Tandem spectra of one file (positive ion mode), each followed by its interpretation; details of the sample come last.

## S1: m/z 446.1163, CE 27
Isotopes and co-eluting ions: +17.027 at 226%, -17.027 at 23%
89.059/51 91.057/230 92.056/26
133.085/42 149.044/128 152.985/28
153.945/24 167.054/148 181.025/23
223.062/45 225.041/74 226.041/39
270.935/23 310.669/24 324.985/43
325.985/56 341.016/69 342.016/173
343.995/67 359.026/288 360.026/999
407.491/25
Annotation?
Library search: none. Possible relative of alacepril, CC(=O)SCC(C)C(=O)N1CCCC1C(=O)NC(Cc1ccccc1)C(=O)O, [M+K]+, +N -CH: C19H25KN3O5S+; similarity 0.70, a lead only. Tentative formulas, best first: C22H19F3N3O2S+, score 0.42. Low-mass fragments fit 89.059 C4H9O2+. Retention time: 505 s.

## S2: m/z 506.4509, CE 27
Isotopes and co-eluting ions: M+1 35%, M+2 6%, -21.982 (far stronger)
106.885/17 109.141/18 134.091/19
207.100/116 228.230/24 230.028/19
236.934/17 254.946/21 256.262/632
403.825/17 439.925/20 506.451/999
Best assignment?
Best ion formula, uncertain: C30H61NNaO3+. Another ion of the same compound would help confirm this. (p = 0.81). Retention time: 505 s.
Peak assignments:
m/z 256.262 C16H34NO+
m/z 506.451 precursor

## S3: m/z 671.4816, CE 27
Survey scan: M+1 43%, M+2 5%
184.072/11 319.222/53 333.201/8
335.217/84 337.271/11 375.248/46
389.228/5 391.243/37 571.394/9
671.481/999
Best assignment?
Best ion formula, uncertain: C39H68NaO7+. Retention time: 506 s.
Peak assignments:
m/z 319.222 C18H32NaO3+
m/z 571.394 C33H56NaO6+ (C6H12O lost)
m/z 671.481 precursor

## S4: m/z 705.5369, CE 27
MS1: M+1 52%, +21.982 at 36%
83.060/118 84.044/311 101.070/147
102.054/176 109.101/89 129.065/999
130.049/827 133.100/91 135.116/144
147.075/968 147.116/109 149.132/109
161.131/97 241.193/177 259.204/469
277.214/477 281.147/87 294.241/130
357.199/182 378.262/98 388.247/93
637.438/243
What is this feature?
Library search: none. No formula scored well. Low-mass fragments fit 149.132 C11H17+, 135.116 C10H15+, 130.049 C5H8NO3+, 109.101 C8H13+, 102.054 C4H8NO2+, 101.070 C4H9N2O+, 84.044 C4H6NO+, 83.060 C4H7N2+. Often a marker: 84.044 (glutamate or glutamine fragment); isomers are possible. Retention time: 506 s.

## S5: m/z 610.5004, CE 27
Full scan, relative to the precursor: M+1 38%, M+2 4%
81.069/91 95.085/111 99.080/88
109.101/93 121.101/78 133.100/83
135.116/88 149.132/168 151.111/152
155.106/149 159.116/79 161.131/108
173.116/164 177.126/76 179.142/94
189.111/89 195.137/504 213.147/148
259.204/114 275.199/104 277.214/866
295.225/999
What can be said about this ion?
C36H68NO6+; most likely C36H64O6 as [M+NH4]+. No structure assigned. (p = 0.76). Retention time: 507 s.
Peak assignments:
m/z 81.069 C6H9+
m/z 95.085 C7H11+
m/z 99.080 C6H11O+
m/z 109.101 C8H13+
m/z 121.101 C9H13+
m/z 133.100 C10H13+
m/z 135.116 C10H15+
m/z 149.132 C11H17+
m/z 151.111 C10H15O+
m/z 155.106 C9H15O2+
m/z 159.116 C12H15+
m/z 161.131 C12H17+
m/z 173.116 C9H17O3+
m/z 177.126 C12H17O+
m/z 179.142 C12H19O+
m/z 189.111 C9H17O4+
m/z 195.137 C12H19O2+
m/z 213.147 C12H21O3+
m/z 259.204 C18H27O+
m/z 275.199 C18H27O2+
m/z 277.214 C18H29O2+
m/z 295.225 C18H31O3+

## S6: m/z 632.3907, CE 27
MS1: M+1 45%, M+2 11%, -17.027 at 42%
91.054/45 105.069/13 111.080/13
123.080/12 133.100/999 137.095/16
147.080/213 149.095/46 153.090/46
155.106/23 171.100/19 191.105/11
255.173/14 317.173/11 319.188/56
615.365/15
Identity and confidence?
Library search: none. Tentative formulas, best first: C32H59NO9P+, score 0.43; C34H54N3O8+, score 0.19. Low-mass fragments fit 133.100 C10H13+. Retention time: 507 s.

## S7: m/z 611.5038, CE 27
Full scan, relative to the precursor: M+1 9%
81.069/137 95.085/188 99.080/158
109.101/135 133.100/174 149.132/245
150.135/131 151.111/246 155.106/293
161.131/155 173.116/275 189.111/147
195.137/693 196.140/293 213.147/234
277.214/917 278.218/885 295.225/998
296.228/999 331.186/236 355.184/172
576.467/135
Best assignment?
C36H68NO6+; most likely C36H64O6 as [M+NH4]+. No structure assigned. What was isolated is the M+1 isotope of that ion. (p = 0.91). Retention time: 507 s.

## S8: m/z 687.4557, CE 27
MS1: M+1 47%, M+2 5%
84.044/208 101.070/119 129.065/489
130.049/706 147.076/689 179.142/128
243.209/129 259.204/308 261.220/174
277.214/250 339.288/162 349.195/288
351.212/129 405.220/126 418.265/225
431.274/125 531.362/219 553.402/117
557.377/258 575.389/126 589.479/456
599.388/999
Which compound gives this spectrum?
Best ion formula, uncertain: C39H68KO7+. Retention time: 507 s.
Peak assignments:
m/z 179.142 C12H19O+
m/z 243.209 C18H27+
m/z 259.204 C18H27O+
m/z 261.220 C18H29O+
m/z 277.214 C18H29O2+
m/z 339.288 C21H39O3+
m/z 351.212 C20H31O5+
m/z 405.220 C18H38KO7+
m/z 553.402 C34H58KO3+ (C5H10O4 lost)
m/z 589.479 C37H65O5+ (C2H3KO2 lost)
m/z 599.388 C38H56KO3+ (CH12O4 lost)

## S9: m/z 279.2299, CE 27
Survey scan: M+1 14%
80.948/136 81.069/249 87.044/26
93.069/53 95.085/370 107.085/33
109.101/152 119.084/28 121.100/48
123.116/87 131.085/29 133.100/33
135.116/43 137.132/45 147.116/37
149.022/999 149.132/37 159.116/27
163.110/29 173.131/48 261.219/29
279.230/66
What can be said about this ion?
Best ion formula, uncertain: C18H31O2+. Much of the strong signal is not assigned to this ion. Retention time: 508 s.

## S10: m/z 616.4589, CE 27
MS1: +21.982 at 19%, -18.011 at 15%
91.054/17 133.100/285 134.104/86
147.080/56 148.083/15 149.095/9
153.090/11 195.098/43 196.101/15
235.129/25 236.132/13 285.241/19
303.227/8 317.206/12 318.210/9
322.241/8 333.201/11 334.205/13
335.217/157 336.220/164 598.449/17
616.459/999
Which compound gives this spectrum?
Best ion formula, uncertain: C36H64NaO6+. What was isolated is the M+1 isotope of that ion. (p = 0.53). Retention time: 508 s.

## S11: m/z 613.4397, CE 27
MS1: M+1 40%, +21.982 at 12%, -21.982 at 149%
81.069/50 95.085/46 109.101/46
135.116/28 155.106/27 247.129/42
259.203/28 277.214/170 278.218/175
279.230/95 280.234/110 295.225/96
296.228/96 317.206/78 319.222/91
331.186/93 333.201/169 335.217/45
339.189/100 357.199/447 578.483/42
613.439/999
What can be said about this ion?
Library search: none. No formula scored well. Low-mass fragments fit 135.116 C10H15+, 109.101 C8H13+, 95.085 C7H11+, 81.069 C6H9+. Retention time: 509 s.

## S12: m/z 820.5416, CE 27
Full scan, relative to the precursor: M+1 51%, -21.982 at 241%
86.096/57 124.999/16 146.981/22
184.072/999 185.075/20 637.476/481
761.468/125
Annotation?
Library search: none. No formula scored well. Precursor loses C3H9N to 761.468. Low-mass fragments fit 86.096 C5H12N+. Retention time: 509 s.

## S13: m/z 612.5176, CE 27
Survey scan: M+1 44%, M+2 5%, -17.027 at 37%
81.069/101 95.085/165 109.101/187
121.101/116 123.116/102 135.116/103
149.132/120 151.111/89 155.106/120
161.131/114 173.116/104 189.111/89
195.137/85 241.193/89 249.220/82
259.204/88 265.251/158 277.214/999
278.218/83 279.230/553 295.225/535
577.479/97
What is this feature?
C36H70NO6+; most likely C36H66O6 as [M+NH4]+. No structure assigned. (p = 0.87). Retention time: 509 s.
Peak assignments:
m/z 81.069 C6H9+
m/z 95.085 C7H11+
m/z 109.101 C8H13+
m/z 121.101 C9H13+
m/z 123.116 C9H15+
m/z 135.116 C10H15+
m/z 149.132 C11H17+
m/z 151.111 C10H15O+
m/z 155.106 C9H15O2+
m/z 161.131 C12H17+
m/z 173.116 C9H17O3+
m/z 189.111 C9H17O4+
m/z 195.137 C12H19O2+
m/z 241.193 C18H25+
m/z 249.220 C17H29O+
m/z 259.204 C18H27O+
m/z 265.251 C18H33O+
m/z 277.214 C18H29O2+
m/z 279.230 C18H31O2+
m/z 295.225 C18H31O3+
m/z 577.479 C36H65O5+ (H2O + NH3 lost)

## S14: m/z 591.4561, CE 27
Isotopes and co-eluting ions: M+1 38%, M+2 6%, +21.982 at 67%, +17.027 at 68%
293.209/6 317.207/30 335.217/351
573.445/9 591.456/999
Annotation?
The ion is C34H64NaO6+. This scan alone may not settle the call. (p = 0.95). Retention time: 509 s.
Peak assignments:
m/z 335.217 C18H32NaO4+
m/z 591.456 precursor

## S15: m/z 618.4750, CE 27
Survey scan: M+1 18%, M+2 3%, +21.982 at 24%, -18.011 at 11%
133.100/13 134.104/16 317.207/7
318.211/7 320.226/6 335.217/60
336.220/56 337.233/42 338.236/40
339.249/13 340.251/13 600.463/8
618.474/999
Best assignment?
Best ion formula, uncertain: C37H64NO6+. Another ion of the same compound would help confirm this. (p = 0.57). Retention time: 509 s.
Peak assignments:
m/z 133.100 C10H13+
m/z 317.207 C20H29O3+
m/z 335.217 C20H31O4+
m/z 337.233 C20H33O4+
m/z 339.249 C20H35O4+
m/z 600.463 C37H62NO5+ (H2O lost)
m/z 618.474 precursor

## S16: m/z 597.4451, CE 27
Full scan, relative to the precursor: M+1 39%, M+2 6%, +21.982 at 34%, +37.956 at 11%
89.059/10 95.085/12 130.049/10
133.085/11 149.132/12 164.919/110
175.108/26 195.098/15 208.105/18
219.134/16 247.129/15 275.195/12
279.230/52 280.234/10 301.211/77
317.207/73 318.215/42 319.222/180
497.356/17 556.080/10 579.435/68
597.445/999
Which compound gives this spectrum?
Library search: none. No formula scored well. Precursor loses H2O to 579.435. Low-mass fragments fit 149.132 C11H17+, 95.085 C7H11+, 89.059 C4H9O2+. Retention time: 510 s.

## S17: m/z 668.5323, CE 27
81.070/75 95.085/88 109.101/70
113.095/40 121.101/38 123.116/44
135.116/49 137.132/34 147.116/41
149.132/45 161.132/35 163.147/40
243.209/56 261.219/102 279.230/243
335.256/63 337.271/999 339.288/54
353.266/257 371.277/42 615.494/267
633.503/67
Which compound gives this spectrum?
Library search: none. No formula scored well. Low-mass fragments fit 109.101 C8H13+, 95.085 C7H11+, 81.070 C6H9+. Retention time: 510 s.

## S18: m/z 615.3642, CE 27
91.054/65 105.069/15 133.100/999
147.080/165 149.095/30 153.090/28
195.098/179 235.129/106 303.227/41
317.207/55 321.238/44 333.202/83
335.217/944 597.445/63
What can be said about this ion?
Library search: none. No formula scored well. Low-mass fragments fit 133.100 C10H13+, 91.054 C7H7+. The spectrum may be mixed. Retention time: 510 s.

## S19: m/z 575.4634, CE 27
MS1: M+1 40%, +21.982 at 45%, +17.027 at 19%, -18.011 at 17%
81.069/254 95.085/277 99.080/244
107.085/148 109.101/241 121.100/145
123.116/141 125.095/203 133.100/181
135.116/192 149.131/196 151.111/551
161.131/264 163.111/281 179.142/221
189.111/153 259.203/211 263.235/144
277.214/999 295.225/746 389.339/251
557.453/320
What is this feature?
Best ion formula, uncertain: C36H63O5+. This scan alone may not settle the call. (p = 0.76). Retention time: 510 s.
Peak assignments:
m/z 81.069 C6H9+
m/z 95.085 C7H11+
m/z 99.080 C6H11O+
m/z 107.085 C8H11+
m/z 109.101 C8H13+
m/z 121.100 C9H13+
m/z 123.116 C9H15+
m/z 125.095 C8H13O+
m/z 133.100 C10H13+
m/z 135.116 C10H15+
m/z 149.131 C11H17+
m/z 151.111 C10H15O+
m/z 161.131 C12H17+
m/z 163.111 C11H15O+
m/z 179.142 C12H19O+
m/z 189.111 C9H17O4+
m/z 259.203 C18H27O+
m/z 263.235 C18H31O+
m/z 277.214 C18H29O2+
m/z 295.225 C18H31O3+
m/z 389.339 C26H45O2+ (C10H18O3 lost)
m/z 557.453 C36H61O4+ (H2O lost)

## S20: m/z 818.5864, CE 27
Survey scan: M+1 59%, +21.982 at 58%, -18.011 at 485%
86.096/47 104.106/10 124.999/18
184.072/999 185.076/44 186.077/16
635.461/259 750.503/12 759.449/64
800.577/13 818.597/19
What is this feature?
Likely the lipid PC 36:2;O2 (C44H84NO10P, [M+H]+). This scan alone may not settle the call. (p = 0.75). Retention time: 511 s.
Peak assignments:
m/z 86.096 C5H12N+
m/z 184.072 C5H15NO4P+
m/z 635.461 C34H68O8P+ (C10H17NO2 lost)

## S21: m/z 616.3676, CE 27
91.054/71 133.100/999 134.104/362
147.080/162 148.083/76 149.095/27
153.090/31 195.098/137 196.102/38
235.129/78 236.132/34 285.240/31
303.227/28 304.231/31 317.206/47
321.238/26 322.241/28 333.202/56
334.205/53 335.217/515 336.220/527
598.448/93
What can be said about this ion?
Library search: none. No formula scored well. Low-mass fragments fit 133.100 C10H13+, 91.054 C7H7+. The spectrum may be mixed. Retention time: 511 s.

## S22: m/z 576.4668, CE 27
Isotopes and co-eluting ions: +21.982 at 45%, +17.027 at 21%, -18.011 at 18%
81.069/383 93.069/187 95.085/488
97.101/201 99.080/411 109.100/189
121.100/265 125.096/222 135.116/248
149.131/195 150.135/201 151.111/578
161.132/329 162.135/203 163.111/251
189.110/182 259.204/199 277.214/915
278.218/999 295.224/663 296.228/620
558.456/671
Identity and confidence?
Best ion formula, uncertain: C36H63O5+. What was isolated is the M+1 isotope of that ion. (p = 0.60). Retention time: 511 s.

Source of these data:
Organism or sample type: Helicoverpa armigera
MS platform: Thermo Fusion Tribrid Orbitrap
Study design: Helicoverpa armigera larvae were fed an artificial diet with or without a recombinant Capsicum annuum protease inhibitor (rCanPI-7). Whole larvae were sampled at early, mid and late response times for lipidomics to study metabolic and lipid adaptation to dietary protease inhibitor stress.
Material: whole larvae
Time: early response (0.5-6 h)
Medium: artificial diet
Treatment: artificial diet (control)
Method: positive mode
Title: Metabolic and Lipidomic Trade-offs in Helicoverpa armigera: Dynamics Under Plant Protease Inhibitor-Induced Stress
